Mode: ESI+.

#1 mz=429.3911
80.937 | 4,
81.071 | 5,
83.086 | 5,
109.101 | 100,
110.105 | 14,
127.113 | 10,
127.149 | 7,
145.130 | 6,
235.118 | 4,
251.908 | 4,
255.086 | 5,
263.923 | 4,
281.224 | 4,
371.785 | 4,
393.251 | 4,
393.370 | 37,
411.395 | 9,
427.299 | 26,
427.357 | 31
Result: Ion formula probably C26H53O4+. This scan alone may not settle the call. RT 11.4 min.

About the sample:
Species: Mus musculus
Acquired on: Bruker impact HD (Q-TOF)
Preparation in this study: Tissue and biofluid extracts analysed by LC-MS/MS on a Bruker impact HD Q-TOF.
Treatment: poly(I:C) (maternal immune stimulation)
Time: embryonic day 17.5
Project: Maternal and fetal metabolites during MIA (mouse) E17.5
